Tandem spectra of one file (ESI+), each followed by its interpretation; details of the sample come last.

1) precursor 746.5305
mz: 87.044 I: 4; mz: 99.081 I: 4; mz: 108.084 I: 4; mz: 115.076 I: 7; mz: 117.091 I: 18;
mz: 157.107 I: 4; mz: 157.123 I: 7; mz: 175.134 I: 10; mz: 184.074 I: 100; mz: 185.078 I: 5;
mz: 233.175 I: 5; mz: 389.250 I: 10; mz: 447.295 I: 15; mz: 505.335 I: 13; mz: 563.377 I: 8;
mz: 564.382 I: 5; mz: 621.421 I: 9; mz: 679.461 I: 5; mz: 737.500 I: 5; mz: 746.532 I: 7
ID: Fragments with one fitting formula: 117.091 C6H13O2+, 115.076 C6H11O2+. Retention time: 9.5 min.

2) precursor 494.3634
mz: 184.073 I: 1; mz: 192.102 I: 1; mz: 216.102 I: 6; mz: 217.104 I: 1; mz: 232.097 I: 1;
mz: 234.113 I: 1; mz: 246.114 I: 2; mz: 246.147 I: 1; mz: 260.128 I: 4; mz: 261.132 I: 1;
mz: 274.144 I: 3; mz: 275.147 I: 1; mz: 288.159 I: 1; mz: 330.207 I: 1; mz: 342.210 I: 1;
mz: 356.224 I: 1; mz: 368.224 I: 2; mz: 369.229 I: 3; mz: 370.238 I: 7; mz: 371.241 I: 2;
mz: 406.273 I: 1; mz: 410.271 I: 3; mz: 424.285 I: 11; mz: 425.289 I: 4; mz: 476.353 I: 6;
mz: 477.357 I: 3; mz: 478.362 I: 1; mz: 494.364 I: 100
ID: Tentative composition C32H48NO3+. (p = 0.63). Retention time: 9.6 min.
Annotated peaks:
  192.102: C11H14NO2+
  216.102: C13H14NO2+
  232.097: C13H14NO3+
  234.113: C13H16NO3+
  246.114: C14H16NO3+
  260.128: C15H18NO3+
  274.144: C16H20NO3+
  288.159: C17H22NO3+
  330.207: C20H28NO3+
  356.224: C22H30NO3+
  368.224: C23H30NO3+
  369.229: C23H31NO3+•
  370.238: C23H32NO3+
  410.271: C26H36NO3+
  424.285: C27H38NO3+
  476.353: C32H46NO2+
  494.364: C32H48NO3+ (precursor)

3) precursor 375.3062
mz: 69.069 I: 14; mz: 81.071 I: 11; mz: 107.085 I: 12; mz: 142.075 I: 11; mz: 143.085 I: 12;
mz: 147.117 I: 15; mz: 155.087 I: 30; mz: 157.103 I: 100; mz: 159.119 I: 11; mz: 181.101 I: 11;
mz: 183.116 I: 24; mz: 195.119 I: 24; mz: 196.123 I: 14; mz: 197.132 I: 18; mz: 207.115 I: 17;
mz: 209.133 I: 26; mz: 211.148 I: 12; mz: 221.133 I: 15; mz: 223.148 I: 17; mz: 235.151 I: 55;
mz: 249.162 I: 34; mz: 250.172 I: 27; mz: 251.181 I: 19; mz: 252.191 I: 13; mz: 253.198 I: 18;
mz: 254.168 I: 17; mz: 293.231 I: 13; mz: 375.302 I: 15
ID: Fragments with one fitting formula: 147.117 C11H15+, 143.085 C11H11+, 107.085 C8H11+, 81.071 C6H9+. Retention time: 9.7 min.

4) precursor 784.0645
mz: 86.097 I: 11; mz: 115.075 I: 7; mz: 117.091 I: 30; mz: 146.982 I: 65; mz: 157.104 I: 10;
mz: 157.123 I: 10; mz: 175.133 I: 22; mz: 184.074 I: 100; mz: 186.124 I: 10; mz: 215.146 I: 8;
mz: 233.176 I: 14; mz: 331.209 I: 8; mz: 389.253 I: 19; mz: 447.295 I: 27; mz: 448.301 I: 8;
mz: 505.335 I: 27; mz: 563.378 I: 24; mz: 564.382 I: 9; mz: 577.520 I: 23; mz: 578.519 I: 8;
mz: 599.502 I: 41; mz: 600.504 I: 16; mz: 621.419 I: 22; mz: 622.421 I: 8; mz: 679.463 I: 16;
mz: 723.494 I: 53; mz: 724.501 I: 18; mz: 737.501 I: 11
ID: Fragments with one fitting formula: 157.123 C9H17O2+, 86.097 C5H12N+. Retention time: 9.7 min.

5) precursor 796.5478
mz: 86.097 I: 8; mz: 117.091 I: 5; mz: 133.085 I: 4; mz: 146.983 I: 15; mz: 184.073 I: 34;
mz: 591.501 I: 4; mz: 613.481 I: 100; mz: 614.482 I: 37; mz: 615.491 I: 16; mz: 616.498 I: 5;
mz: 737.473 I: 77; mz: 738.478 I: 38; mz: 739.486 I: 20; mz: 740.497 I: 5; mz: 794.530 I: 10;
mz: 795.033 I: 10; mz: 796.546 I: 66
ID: A weak lead: PC 34:2;O, C42H80NO9P, [M+Na]+. (p = 0.60). Retention time: 9.7 min.
Annotated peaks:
  86.097: C5H12N+
  117.091: C6H13O2+
  146.983: C2H5NaO4P+
  737.473: C39H71NaO9P+
  796.546: C42H80NNaO9P+ (precursor)

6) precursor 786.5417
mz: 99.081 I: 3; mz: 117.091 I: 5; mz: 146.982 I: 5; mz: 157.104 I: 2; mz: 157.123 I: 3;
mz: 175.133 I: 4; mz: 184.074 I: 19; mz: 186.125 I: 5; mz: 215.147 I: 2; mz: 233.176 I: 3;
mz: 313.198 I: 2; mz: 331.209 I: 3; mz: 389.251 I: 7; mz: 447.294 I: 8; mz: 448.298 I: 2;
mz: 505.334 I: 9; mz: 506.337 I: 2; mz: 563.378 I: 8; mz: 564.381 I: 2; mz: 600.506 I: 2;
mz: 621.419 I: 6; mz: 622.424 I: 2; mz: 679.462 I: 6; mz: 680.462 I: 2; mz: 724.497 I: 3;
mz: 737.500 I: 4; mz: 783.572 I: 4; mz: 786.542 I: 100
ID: Fragments with one fitting formula: 157.123 C9H17O2+, 117.091 C6H13O2+, 99.081 C6H11O+. Retention time: 9.7 min.

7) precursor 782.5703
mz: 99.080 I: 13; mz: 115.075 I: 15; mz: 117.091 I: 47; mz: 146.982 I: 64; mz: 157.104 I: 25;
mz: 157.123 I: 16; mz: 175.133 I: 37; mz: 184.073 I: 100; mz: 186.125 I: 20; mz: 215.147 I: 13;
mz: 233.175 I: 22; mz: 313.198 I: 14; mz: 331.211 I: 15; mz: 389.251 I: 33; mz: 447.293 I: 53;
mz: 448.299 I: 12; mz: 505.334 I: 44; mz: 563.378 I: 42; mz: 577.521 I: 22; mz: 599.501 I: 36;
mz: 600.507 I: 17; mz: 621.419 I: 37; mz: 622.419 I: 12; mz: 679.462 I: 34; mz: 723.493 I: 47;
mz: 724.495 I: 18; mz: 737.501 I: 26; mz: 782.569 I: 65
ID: Ion C44H81NO8P+, likely [M+H]+ of C44H80NO8P; structure open. Class: Glycerophospholipids. (p = 0.74). Retention time: 9.7 min.
Annotated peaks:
  99.080: C6H11O+
  115.075: C6H11O2+
  117.091: C6H13O2+
  157.123: C9H17O2+
  175.133: C9H19O3+
  184.073: C5H15NO4P+
  233.175: C12H25O4+
  447.293: C26H42NO3P+•
  505.334: C29H48NO4P+•
  563.378: C32H54NO5P+•
  577.521: C37H69O4+
  621.419: C35H60NO6P+•
  679.462: C38H66NO7P+•
  782.569: C44H81NO8P+ (precursor)

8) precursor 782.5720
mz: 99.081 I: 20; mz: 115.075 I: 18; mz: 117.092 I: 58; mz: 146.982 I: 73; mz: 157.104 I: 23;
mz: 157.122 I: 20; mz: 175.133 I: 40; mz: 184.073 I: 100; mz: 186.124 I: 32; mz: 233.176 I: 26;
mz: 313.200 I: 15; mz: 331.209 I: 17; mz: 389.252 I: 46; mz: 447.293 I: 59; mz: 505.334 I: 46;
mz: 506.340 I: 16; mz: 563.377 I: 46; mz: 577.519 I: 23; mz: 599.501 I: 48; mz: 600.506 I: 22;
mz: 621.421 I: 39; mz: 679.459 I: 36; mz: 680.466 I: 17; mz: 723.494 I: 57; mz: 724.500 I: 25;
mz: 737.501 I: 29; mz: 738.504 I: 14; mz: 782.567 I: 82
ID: Probably PC 36:4, C44H80NO8P, as [M+H]+. (p = 0.74). Retention time: 9.7 min.
Annotated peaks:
  99.081: C6H11O+
  115.075: C6H11O2+
  117.092: C6H13O2+
  157.122: C9H17O2+
  175.133: C9H19O3+
  184.073: C5H15NO4P+
  233.176: C12H25O4+
  447.293: C26H42NO3P+•
  505.334: C29H48NO4P+•
  563.377: C32H54NO5P+•
  577.519: C37H69O4+
  679.459: C38H66NO7P+•
  680.466: C38H67NO7P+
  782.567: C44H81NO8P+ (precursor)

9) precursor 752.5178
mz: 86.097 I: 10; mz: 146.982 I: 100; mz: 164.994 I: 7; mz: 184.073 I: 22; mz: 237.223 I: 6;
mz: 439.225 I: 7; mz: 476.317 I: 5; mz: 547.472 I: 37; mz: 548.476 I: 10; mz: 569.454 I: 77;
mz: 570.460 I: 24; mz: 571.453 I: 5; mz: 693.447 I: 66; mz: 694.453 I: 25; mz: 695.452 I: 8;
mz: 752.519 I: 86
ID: Ion C40H76NNaO8P+, likely [M+Na]+ of C40H76NO8P; structure open. (p = 0.82). Retention time: 9.9 min.
Annotated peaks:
  86.097: C5H12N+
  146.982: C2H5NaO4P+
  164.994: C2H7NaO5P+
  237.223: C16H29O+
  439.225: C21H37NaO6P+
  476.317: C24H47NO6P+
  693.447: C37H67NaO8P+
  752.519: C40H76NNaO8P+ (precursor)

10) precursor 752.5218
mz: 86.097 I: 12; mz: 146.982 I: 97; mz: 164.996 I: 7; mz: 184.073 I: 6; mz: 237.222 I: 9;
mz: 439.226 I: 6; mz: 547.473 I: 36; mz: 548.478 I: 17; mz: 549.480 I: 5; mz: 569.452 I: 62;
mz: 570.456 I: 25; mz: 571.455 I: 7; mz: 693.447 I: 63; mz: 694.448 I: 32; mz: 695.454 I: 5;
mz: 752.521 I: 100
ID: Ion C40H76NNaO8P+, likely [M+Na]+ of C40H76NO8P; structure open. Class: Glycerophospholipids. (p = 0.82). Retention time: 9.9 min.
Annotated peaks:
  86.097: C5H12N+
  146.982: C2H5NaO4P+
  237.222: C16H29O+
  439.226: C21H37NaO6P+
  693.447: C37H67NaO8P+
  694.448: C36H66NNaO8P+
  752.521: C40H76NNaO8P+ (precursor)

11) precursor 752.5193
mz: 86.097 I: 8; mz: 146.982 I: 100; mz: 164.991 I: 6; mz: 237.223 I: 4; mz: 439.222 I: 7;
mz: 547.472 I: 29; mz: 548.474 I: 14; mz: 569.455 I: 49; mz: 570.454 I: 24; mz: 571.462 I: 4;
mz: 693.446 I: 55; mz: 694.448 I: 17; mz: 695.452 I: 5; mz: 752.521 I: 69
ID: Ion C40H76NNaO8P+, likely [M+Na]+ of C40H76NO8P; structure open. (p = 0.82). Retention time: 10.1 min.
Annotated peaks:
  86.097: C5H12N+
  146.982: C2H5NaO4P+
  237.223: C16H29O+
  439.222: C21H37NaO6P+
  693.446: C37H67NaO8P+
  752.521: C40H76NNaO8P+ (precursor)

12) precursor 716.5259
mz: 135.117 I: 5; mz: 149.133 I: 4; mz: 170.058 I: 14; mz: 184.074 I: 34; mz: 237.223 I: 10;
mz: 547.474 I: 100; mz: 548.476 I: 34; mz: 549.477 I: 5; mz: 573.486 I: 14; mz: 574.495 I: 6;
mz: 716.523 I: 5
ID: Ion C39H75NO8P+, likely [M+H]+ of C39H74NO8P; structure open. (p = 0.96). Retention time: 10.3 min.
Annotated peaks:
  135.117: C10H15+
  149.133: C11H17+
  170.058: C4H13NO4P+
  184.074: C5H15NO4P+
  237.223: C16H29O+
  547.474: C35H63O4+
  574.495: C33H69NO4P+
  716.523: C39H75NO8P+ (precursor)
Possible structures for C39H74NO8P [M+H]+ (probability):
  CCCCCC=CCC=CCCCCCCCC(=O)OC(COC(=O)CCCCCCCCCCCCC)COP(=O)(O)OCCN(C)C 0.30
  CCCCCC=CCC=CCCCCCCCC(=O)OCC(COP(=O)(O)OCCN(C)C)OC(=O)CCCCCCCCCCCCC 0.30
  not listed 0.40

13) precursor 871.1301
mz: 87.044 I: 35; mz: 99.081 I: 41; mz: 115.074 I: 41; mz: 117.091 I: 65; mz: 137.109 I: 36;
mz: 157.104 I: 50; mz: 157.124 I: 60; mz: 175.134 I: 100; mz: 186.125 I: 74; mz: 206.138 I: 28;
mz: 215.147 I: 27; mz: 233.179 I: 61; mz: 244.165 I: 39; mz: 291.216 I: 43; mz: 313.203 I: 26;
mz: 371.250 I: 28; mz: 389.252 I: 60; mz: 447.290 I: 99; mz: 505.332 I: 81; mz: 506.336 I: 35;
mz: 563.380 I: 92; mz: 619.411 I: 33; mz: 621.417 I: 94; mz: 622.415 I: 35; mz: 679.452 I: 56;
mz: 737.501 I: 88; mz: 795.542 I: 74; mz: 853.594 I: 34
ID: Fragments with one fitting formula: 99.081 C6H11O+, 87.044 C4H7O2+. Retention time: 10.3 min.

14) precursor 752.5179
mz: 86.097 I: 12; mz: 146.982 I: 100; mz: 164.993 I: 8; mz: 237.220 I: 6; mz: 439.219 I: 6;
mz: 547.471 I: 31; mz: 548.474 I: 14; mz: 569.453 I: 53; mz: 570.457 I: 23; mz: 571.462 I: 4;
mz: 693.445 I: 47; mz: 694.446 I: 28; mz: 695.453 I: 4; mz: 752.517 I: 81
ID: Precursor loses C3H9N to 693.445. Fragments with one fitting formula: 86.097 C5H12N+. Retention time: 10.7 min.

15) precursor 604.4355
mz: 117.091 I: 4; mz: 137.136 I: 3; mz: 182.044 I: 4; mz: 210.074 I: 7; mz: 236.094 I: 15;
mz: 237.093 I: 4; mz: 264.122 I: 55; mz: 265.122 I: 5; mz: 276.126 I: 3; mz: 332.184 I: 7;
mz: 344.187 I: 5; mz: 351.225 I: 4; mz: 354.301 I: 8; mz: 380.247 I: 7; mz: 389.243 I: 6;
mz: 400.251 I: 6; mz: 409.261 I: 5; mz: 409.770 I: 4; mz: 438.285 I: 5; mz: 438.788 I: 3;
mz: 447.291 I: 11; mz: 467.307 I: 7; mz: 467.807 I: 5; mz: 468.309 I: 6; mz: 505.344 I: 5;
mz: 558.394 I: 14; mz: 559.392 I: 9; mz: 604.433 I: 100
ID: Precursor loses C2H6O to 558.394. Retention time: 10.7 min.

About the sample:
Source given for the study: food metagenome
Acquired on: maXis
Preparation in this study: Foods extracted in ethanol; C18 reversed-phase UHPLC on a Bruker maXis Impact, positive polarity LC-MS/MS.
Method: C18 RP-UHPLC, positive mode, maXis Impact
Extract: ethanol
Dose: 1x dilution
Material: food
Title: FOOD Project - Plate 1
Tags: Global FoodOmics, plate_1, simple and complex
